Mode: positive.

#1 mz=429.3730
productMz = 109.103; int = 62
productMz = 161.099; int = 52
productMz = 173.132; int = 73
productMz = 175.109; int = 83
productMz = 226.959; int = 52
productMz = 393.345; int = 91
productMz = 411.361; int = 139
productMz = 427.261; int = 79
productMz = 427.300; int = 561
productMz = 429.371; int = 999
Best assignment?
Ion formula probably C29H49O2+. It comes off at 8.5 min.

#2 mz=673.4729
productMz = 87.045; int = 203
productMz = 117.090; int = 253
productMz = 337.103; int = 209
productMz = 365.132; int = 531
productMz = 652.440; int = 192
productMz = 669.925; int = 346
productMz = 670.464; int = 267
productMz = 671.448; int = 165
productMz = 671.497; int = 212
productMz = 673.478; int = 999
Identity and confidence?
Unassigned. It comes off at 8.8 min.

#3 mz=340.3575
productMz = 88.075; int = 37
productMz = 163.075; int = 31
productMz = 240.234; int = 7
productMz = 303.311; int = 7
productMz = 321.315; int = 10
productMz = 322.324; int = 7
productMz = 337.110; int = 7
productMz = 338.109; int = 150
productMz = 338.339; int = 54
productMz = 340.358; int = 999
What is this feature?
Ion formula probably C22H46NO+. It comes off at 8.5 min.

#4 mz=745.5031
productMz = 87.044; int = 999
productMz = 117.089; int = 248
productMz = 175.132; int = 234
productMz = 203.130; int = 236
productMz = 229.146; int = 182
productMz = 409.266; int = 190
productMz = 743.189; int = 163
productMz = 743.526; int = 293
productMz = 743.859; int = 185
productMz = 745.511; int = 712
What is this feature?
By mass alone: 87.044 C4H7O2+. It comes off at 8.7 min.

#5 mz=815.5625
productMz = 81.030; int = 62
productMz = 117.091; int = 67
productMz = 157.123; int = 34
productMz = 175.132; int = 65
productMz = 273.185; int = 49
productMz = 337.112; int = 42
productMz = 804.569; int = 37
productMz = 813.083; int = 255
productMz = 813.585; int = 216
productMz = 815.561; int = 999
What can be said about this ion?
By mass alone: 157.123 C9H17O2+, 117.091 C6H13O2+. It comes off at 8.7 min.

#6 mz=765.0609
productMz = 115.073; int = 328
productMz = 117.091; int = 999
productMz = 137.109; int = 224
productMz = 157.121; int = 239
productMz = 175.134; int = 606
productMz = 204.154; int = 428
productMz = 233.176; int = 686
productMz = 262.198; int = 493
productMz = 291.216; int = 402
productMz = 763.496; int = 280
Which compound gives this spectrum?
By mass alone: 117.091 C6H13O2+. It comes off at 8.6 min.

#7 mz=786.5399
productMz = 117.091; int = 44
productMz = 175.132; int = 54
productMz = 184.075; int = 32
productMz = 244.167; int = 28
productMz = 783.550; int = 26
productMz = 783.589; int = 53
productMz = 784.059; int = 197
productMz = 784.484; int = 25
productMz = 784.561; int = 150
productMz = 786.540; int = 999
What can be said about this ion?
Ion formula probably C46H77NO7P+. A better scan would help confirm this. It comes off at 8.5 min.

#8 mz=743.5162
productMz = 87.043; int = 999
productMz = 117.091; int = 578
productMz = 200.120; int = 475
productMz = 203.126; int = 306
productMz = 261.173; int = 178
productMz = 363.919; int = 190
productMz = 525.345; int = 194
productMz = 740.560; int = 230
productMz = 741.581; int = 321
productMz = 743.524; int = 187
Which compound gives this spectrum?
By mass alone: 87.043 C4H7O2+. It comes off at 8.7 min.

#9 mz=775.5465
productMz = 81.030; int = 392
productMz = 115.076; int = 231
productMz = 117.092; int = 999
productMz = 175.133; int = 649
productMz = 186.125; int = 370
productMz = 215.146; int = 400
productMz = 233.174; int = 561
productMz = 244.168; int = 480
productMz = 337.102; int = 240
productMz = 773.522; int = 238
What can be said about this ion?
By mass alone: 117.092 C6H13O2+, 115.076 C6H11O2+. It comes off at 8.5 min.

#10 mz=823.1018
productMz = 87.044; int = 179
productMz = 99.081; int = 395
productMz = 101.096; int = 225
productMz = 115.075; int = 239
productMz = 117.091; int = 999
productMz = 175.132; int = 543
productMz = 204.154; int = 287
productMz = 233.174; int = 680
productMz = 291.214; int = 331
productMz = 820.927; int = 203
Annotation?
By mass alone: 115.075 C6H11O2+, 99.081 C6H11O+, 87.044 C4H7O2+. It comes off at 8.9 min.

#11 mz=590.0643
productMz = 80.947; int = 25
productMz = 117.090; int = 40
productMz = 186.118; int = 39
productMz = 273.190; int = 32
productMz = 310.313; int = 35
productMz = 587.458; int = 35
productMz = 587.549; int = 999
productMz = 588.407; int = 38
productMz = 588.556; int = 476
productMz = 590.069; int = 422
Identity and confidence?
Likely inorganic or metal-containing ion. It comes off at 9.1 min.

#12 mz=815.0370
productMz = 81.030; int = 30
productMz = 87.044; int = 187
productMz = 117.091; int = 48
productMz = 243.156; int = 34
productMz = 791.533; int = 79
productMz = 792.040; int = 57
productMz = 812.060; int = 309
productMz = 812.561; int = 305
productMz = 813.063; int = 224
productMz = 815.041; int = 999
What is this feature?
By mass alone: 117.091 C6H13O2+, 87.044 C4H7O2+. It comes off at 9.0 min.

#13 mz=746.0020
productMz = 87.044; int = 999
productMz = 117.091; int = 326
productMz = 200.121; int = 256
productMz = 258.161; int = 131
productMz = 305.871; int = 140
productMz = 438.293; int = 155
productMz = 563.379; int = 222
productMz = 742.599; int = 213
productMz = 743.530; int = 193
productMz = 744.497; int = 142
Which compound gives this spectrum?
By mass alone: 117.091 C6H13O2+, 87.044 C4H7O2+. It comes off at 8.7 min.

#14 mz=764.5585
productMz = 87.045; int = 238
productMz = 117.091; int = 999; assignment = C6H13O2+
productMz = 157.121; int = 259; assignment = C9H17O2+
productMz = 175.133; int = 443; assignment = C9H19O3+
productMz = 204.155; int = 235
productMz = 233.176; int = 362; assignment = C15H23NO+•
productMz = 262.194; int = 302
productMz = 291.218; int = 710; assignment = C18H29NO2+•
productMz = 337.102; int = 305
productMz = 349.262; int = 208; assignment = C21H35NO3+•
What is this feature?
A weak lead: PC O-36:6, C44H78NO7P, [M+H]+. A better scan would help confirm this. It comes off at 8.6 min.

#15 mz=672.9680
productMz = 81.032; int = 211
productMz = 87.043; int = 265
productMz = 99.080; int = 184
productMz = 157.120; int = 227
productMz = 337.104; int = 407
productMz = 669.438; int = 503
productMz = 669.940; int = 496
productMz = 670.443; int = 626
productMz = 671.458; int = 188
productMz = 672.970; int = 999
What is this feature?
By mass alone: 99.080 C6H11O+, 87.043 C4H7O2+. It comes off at 8.8 min.

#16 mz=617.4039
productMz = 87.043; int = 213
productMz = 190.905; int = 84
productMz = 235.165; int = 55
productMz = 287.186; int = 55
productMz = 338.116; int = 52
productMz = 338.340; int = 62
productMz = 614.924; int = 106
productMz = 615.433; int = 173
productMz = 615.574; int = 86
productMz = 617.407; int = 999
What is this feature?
Ion formula probably C36H57O8+. A better scan would help confirm this. It comes off at 8.5 min.

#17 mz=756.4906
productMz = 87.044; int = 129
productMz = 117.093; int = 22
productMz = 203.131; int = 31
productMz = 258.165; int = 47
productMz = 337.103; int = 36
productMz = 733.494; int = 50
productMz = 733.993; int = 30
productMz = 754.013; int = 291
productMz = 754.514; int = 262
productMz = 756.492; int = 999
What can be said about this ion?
Ion formula probably C40H70NO12+. A better scan would help confirm this. It comes off at 8.7 min.

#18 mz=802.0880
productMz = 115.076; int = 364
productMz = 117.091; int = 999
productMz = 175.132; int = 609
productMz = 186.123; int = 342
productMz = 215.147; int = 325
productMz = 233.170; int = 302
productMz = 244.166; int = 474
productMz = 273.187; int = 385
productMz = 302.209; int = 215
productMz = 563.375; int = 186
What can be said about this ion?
By mass alone: 117.091 C6H13O2+. It comes off at 8.7 min.

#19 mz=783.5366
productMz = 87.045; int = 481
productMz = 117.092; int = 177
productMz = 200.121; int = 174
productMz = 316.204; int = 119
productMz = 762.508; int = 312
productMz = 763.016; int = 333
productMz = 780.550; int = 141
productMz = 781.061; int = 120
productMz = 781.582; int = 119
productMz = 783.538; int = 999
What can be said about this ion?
By mass alone: 117.092 C6H13O2+. It comes off at 8.9 min.

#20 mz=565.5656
productMz = 281.292; int = 166
productMz = 282.280; int = 780; assignment = C18H36NO+
productMz = 283.284; int = 213
productMz = 299.304; int = 140; assignment = C18H39N2O+
productMz = 309.326; int = 117; assignment = C20H41N2+
productMz = 310.311; int = 968; assignment = C20H40NO+
productMz = 311.314; int = 153
productMz = 327.337; int = 253; assignment = C20H43N2O+
productMz = 563.377; int = 134
productMz = 565.565; int = 999; assignment = C36H73N2O2+ (precursor)
What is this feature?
Likely N-[2-(hexadecanoylamino)ethyl]octadecanamide, CCCCCCCCCCCCCCCCCC(=O)NCCNC(=O)CCCCCCCCCCCCCCC or a close isomer (C36H72N2O2, [M+H]+). It comes off at 8.9 min.
Structure candidates for C36H72N2O2 [M+H]+, most likely first: N-[2-(hexadecanoylamino)ethyl]octadecanamide, CCCCCCCCCCCCCCCCCC(=O)NCCNC(=O)CCCCCCCCCCCCCCC: 72%; something else: 28%

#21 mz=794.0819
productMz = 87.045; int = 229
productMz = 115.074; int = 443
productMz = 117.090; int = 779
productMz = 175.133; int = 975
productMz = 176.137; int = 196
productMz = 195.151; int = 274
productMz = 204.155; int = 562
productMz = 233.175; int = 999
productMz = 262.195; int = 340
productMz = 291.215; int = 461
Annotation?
By mass alone: 87.045 C4H7O2+. It comes off at 8.8 min.

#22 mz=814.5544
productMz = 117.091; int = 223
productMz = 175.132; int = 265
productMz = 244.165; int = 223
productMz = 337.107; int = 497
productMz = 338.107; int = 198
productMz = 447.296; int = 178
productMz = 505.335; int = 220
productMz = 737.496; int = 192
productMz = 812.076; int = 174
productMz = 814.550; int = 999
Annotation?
Ion formula probably C42H82NNaO10P+. A better scan would help confirm this. It comes off at 8.8 min.

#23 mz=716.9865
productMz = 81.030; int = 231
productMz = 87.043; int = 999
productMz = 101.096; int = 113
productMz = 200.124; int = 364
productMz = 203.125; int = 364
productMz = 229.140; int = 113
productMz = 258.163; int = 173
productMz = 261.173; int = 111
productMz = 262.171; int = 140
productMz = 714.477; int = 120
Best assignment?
By mass alone: 101.096 C6H13O+, 87.043 C4H7O2+. It comes off at 8.6 min.

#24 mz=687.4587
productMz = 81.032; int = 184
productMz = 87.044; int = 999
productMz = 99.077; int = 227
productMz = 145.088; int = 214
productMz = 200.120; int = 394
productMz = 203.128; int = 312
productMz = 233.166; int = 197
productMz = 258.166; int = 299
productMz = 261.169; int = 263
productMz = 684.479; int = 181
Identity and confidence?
By mass alone: 87.044 C4H7O2+. It comes off at 8.5 min.

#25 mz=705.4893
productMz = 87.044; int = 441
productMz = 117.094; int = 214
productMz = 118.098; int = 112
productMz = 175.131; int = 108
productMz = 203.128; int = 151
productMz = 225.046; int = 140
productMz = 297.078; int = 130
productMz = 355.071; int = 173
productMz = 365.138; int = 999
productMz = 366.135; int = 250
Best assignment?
By mass alone: 118.098 C4H12N3O+, 87.044 C4H7O2+. It comes off at 8.6 min.

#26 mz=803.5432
productMz = 87.043; int = 999; assignment = C4H7O2+
productMz = 99.080; int = 116; assignment = C6H11O+
productMz = 117.088; int = 165
productMz = 145.089; int = 135
productMz = 175.133; int = 127; assignment = C9H19O3+
productMz = 203.128; int = 120; assignment = C10H19O4+
productMz = 229.141; int = 285; assignment = C10H22NaO4+
productMz = 233.172; int = 161
productMz = 258.169; int = 182
productMz = 261.174; int = 157
Identity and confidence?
Ion formula probably C48H76NaO8+. A better scan would help confirm this. It comes off at 9.0 min.

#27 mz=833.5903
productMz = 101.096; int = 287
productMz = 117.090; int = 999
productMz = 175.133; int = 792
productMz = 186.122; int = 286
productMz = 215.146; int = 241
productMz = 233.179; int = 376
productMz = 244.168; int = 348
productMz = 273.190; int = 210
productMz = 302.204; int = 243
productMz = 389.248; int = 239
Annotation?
By mass alone: 101.096 C6H13O+. It comes off at 8.9 min.

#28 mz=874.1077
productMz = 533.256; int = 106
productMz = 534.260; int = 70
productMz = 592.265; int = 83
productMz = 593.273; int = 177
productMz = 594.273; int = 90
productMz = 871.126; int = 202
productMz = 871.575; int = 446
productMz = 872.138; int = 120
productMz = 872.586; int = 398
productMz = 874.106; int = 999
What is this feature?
Not annotated. It comes off at 9.1 min.

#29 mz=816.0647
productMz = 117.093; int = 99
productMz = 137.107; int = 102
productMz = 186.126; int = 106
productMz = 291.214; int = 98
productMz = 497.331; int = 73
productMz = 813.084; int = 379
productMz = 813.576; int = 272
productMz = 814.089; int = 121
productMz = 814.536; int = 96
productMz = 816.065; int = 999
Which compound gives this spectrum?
By mass alone: 137.107 C8H13N2+. It comes off at 8.7 min.

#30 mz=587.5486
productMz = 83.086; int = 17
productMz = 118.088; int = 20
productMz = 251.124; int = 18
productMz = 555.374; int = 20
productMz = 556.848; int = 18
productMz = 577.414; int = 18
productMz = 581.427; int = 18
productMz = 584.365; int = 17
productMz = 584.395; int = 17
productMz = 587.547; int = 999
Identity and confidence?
Ion formula probably C36H72N2NaO2+. Another ion of the same compound would help confirm this. It comes off at 8.9 min.

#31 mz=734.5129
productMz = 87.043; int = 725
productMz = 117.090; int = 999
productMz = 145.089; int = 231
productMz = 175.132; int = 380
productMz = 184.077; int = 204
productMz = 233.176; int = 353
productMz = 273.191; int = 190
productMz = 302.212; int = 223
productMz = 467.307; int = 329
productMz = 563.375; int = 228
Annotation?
Ion formula probably C42H73NO7P+. It comes off at 8.7 min.

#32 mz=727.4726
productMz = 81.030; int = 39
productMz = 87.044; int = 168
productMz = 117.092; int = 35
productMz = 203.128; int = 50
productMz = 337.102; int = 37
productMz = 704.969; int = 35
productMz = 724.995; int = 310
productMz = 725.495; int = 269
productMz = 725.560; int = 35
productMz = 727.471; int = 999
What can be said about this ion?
By mass alone: 87.044 C4H7O2+. It comes off at 8.6 min.

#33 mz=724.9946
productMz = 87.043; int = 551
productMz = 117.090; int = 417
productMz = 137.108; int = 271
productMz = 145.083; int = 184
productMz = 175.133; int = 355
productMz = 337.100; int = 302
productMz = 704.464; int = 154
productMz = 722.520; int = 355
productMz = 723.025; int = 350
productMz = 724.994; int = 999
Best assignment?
By mass alone: 137.108 C8H13N2+, 87.043 C4H7O2+. It comes off at 8.6 min.

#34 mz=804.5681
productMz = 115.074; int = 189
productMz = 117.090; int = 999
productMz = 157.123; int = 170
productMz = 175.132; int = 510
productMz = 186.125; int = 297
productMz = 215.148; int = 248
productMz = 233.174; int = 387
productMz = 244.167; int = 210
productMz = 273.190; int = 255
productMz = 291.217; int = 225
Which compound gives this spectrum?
By mass alone: 157.123 C9H17O2+. It comes off at 8.7 min.

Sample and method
Mass spectrometer: maXis
Run type: blank
Dataset: Danone fermentation study
MassIVE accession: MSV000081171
